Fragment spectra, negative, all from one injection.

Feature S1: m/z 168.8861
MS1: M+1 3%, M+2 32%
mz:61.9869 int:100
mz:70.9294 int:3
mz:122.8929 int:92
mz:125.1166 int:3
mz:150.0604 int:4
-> Reads as inorganic or metal-containing ion. (p = 0.65). Eluted at 6.5 min. CE 60.

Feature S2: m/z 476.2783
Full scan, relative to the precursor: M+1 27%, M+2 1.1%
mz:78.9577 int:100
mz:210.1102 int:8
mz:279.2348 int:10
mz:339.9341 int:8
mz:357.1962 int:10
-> Best ion formula, uncertain: C23H43NO7P-. Eluted at 6.5 min. CE 60.

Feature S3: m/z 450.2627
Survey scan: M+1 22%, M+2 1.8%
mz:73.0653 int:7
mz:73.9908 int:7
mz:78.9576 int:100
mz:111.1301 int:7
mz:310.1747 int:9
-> Best ion formula, uncertain: C21H41NO7P-. Eluted at 6.5 min. CE 60.

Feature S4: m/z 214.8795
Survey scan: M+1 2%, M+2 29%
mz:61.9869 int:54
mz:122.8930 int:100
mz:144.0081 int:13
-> Reads as inorganic or metal-containing ion. This scan alone may not settle the call. (p = 0.73). Eluted at 6.6 min. CE 60.

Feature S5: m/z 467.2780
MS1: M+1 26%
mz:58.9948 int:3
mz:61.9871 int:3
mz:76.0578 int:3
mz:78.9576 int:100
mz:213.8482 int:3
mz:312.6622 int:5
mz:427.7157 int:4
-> Best ion formula, uncertain: C22H44O8P-. Eluted at 6.6 min. CE 60.

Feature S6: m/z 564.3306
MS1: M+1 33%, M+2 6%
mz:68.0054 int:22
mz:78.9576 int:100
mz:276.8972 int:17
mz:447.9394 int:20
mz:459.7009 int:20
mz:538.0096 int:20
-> Best ion formula, uncertain: C27H51NO9P-. This scan alone may not settle the call. Eluted at 6.7 min. CE 60.

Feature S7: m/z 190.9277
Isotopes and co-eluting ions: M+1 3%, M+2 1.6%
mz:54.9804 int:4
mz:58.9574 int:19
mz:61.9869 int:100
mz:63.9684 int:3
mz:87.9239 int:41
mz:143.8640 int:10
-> Reads as inorganic or metal-containing ion. (p = 0.80). Eluted at 6.7 min. CE 60.

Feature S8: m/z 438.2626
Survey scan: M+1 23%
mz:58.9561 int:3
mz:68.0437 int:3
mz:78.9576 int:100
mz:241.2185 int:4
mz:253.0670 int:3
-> Best ion formula, uncertain: C20H41NO7P-. Eluted at 6.7 min. CE 60.

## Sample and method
MS platform: Thermo Q Exactive Orbitrap
This injection: run type: pooled QC; duration: 2 weeks; material: Feces; chromatography: Reversed phase; ACQUITY UPLC HSS T3 (100 x 2.1mm, 1.8um)
Project: Bashaga Mongolian medicine anti-liver based on ' intestinal flora-tryptophan metabolism-liver axis ' Study on the mechanism of fiber action
